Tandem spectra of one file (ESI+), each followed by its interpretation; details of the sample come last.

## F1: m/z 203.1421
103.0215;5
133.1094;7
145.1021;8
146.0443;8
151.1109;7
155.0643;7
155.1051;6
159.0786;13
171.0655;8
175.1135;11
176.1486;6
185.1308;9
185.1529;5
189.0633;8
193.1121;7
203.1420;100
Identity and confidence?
Ion formula probably C14H19O+. May be an in-source fragment. Elutes at 4.6 min.

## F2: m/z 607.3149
164.0710;8 C9H10NO2+
180.1016;100 C10H14NO2+
181.1044;11
182.0825;8
203.1215;5
255.1087;5 C10H15N4O4+
286.1329;7 C19H16N3+
301.1525;31
302.1587;8
303.1702;77 C17H23N2O3+
304.1695;12 C21H22NO+
315.1275;4
482.2378;16
520.2341;6 C30H34NO7+
604.4094;4
605.0728;5
605.2916;16
607.3141;31 C33H43N4O7+ (precursor)
Which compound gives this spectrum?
Ion C33H43N4O7+, likely [M+H]+ of C33H42N4O7; structure open. Class: Tetrapyrroles and derivatives. Elutes at 4.6 min.

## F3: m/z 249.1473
128.0584;7
134.0491;8
141.0246;6
147.1171;9 C11H15+
175.1131;6
175.1501;6
176.1485;6
182.0495;46
191.1040;8
195.0525;6
203.1423;100 C14H19O+
204.1449;21
208.1211;6
217.1294;6
225.0823;7
231.1379;33 C15H19O2+
233.1379;6
249.1510;6 C15H21O3+ (precursor)
Annotation?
The ion is C15H21O3+. This scan alone may not settle the call. Elutes at 4.7 min.

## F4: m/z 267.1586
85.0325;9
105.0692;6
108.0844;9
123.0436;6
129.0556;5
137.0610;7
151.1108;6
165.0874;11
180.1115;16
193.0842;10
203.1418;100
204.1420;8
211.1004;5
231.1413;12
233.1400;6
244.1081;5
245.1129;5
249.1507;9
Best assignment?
The ion is C15H23O4+. This scan alone may not settle the call. Elutes at 4.7 min.

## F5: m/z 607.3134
120.0829;4
124.0784;8
136.0773;4
164.0711;5 C9H10NO2+
180.1013;100 C10H14NO2+
181.1051;23
182.0827;7
287.1407;3
301.1550;17 C17H21N2O3+
302.1574;6
303.1694;59 C17H23N2O3+
304.1746;13
317.1408;3
375.1791;3
482.2285;21 C26H32N3O6+
483.2279;5 C30H31N2O4+
605.3040;12
607.3108;20 C33H43N4O7+ (precursor)
What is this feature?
Ion C33H43N4O7+, likely [M+H]+ of C33H42N4O7; structure open. Class: Tetrapyrroles and derivatives. Elutes at 4.7 min.

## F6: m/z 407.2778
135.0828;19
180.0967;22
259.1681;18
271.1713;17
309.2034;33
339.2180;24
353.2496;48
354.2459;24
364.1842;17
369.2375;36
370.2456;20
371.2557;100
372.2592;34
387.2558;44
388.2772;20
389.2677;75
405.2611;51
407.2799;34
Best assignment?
The ion is C24H39O5+. Elutes at 4.7 min.

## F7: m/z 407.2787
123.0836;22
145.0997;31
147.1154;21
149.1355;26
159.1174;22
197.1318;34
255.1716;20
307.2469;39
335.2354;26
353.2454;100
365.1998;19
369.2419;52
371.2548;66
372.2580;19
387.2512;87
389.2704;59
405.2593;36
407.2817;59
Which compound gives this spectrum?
Ion formula probably C24H39O5+. Elutes at 4.7 min.

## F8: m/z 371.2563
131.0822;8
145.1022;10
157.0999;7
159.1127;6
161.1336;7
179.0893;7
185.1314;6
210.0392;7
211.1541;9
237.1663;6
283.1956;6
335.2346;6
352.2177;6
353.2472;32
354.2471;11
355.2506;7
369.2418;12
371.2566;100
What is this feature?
Ion formula probably C24H35O3+. Elutes at 4.7 min.

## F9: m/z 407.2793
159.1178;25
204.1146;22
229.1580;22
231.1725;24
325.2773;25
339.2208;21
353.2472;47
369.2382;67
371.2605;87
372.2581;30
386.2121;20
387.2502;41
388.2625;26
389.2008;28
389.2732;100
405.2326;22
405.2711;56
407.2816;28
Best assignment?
Ion formula probably C24H39O5+. Elutes at 4.7 min.

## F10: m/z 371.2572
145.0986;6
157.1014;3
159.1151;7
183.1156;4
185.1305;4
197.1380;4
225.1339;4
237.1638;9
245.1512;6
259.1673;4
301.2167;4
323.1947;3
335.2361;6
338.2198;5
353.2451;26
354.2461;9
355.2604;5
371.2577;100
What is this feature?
The ion is C24H35O3+. Elutes at 4.8 min.

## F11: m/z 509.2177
137.0934;3
183.1145;3
295.2211;3
371.2505;2
373.2626;4
411.2487;100 C24H36NaO4+
412.2508;16
413.2560;4
424.2940;2
425.3126;3
429.2589;41 C24H38NaO5+
430.2664;7
439.3576;2
471.3339;2
506.2216;3
506.3058;2
507.3130;3
509.2143;14 C24H38NaO8S+ (precursor)
What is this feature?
Ion C24H38NaO8S+, likely [M+Na]+ of C24H38O8S; structure open. This scan alone may not settle the call. Elutes at 4.8 min.

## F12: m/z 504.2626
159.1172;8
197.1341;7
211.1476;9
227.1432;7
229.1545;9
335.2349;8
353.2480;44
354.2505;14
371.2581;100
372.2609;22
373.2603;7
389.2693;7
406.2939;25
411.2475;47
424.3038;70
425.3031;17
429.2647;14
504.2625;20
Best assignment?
Ion formula probably C24H42NO8S+. This scan alone may not settle the call. Elutes at 4.8 min.

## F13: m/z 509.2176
133.0979;2
137.0975;2
143.1061;2
147.1196;2
213.1251;2
219.1129;2
371.2557;4 C22H36NaO3+
373.2654;3
411.2503;100 C24H36NaO4+
412.2548;21
413.2581;2
424.3035;2
429.2611;46 C24H38NaO5+
430.2665;13
431.2603;5
472.3526;2
507.3205;3
509.2223;10 C24H38NaO8S+ (precursor)
Best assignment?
Ion C24H38NaO8S+, likely [M+Na]+ of C24H38O8S; structure open. This scan alone may not settle the call. Elutes at 4.8 min.
Chance of each structure for C24H38O8S [M+Na]+: CC(CCC(=O)O)C1CCC2C3C(O)CC4CC(OS(=O)(=O)O)CCC4(C)C3CC(=O)C12C (in silico), p=5% | CC(CCC(=O)O)C1CCC2C3C(=O)CC4CC(OS(=O)(=O)O)CCC4(C)C3CC(O)C12C (in silico), p=3% | CC(CCC(=O)O)C1CCC2C3C(OS(=O)(=O)O)CC4CC(=O)CCC4(C)C3CC(O)C12C, p=3% | something else, p=89%

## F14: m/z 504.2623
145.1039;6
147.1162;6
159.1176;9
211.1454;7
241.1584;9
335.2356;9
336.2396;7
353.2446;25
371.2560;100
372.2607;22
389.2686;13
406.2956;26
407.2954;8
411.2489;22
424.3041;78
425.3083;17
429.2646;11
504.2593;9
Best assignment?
Ion formula probably C24H42NO8S+. This scan alone may not settle the call. Elutes at 4.8 min.

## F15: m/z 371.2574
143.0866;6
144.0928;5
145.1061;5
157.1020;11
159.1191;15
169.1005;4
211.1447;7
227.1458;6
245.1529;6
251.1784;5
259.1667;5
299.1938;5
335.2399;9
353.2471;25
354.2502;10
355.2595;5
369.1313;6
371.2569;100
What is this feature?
The ion is C24H35O3+. Elutes at 4.8 min.

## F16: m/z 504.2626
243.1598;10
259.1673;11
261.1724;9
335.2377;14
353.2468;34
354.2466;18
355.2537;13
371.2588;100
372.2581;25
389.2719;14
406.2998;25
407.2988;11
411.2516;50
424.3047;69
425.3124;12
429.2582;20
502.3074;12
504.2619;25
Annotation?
Ion formula probably C24H42NO8S+. This scan alone may not settle the call. Elutes at 4.8 min.

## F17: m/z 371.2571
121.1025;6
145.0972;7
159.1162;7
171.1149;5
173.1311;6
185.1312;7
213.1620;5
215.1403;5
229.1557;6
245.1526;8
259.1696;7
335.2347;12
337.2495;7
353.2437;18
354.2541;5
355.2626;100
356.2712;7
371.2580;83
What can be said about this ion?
The ion is C24H35O3+. Elutes at 4.8 min.

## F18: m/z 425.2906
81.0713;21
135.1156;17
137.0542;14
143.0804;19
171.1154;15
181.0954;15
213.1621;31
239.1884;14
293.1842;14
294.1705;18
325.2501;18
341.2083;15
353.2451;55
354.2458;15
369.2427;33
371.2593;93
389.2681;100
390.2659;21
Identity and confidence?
The ion is C24H41O6+. This scan alone may not settle the call. Elutes at 4.8 min.

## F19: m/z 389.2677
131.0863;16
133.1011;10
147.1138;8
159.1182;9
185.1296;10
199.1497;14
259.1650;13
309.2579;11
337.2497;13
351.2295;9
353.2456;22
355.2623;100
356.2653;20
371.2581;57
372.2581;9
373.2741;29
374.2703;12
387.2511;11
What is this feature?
The ion is C24H37O4+. Elutes at 4.8 min.

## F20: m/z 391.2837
135.1166;9 C10H15+
147.1154;7
159.1167;6 C12H15+
161.1340;11
199.1500;6
213.1633;13 C16H21+
245.1552;6
273.1833;6
309.2615;6
337.2497;15
353.2484;10
355.2620;100 C24H35O2+
356.2648;28
371.2606;11
373.2718;47 C24H37O3+
374.2746;10
389.2639;9
391.2840;32 C24H39O4+ (precursor)
Which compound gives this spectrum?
The ion is C24H39O4+. This scan alone may not settle the call. Elutes at 4.9 min.

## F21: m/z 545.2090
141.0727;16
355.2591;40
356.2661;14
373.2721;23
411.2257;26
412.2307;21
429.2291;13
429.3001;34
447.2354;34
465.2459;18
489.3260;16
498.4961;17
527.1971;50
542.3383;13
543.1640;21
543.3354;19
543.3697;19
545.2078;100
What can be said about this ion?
Neutral losses: HPO3 to 465.2459, H3PO4 to 447.2354. No formula scored well. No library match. Elutes at 4.9 min.

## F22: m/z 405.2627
119.0877;11
197.1364;9
211.1505;9
213.1622;11
323.2351;12 C23H31O+
333.2198;10 C24H29O+
341.2510;11
351.2296;18
353.2495;9
355.2610;12
369.2432;37 C24H33O3+
370.2401;17
371.2542;31
373.2741;9
387.2520;100 C24H35O4+
388.2565;13
389.2653;21
405.2639;20 C24H37O5+ (precursor)
Which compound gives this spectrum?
The ion is C24H37O5+. Class: Steroids and steroid derivatives. This scan alone may not settle the call. Elutes at 5.0 min.

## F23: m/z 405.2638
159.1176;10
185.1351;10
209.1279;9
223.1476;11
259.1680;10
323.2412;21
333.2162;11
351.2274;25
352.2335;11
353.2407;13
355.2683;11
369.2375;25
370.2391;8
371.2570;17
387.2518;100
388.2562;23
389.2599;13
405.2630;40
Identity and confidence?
The ion is C24H37O5+. This scan alone may not settle the call. Elutes at 5.0 min.

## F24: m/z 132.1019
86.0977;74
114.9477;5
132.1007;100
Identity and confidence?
The ion is C6H14NO2+. This scan alone may not settle the call. Elutes at 5.0 min.

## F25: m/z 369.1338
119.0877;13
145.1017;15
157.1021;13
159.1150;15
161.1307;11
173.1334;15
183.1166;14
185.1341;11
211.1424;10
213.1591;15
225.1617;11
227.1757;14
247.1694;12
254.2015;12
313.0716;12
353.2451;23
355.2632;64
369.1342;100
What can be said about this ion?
Ion formula probably C16H26NaO6S+. Another ion of the same compound would help confirm this. Elutes at 5.0 min.

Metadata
Species: Mus musculus
Acquired on: maXis
Method: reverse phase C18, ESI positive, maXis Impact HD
Health: T1d, NASH driven HCC, no IgA
Time: 6 months
Material: feces
Genotype: Iga knockout
Treatment: high-fat diet
Antibiotics: none
Extract: ethanol-water (9:1)
Strain: C57Bl/6
Data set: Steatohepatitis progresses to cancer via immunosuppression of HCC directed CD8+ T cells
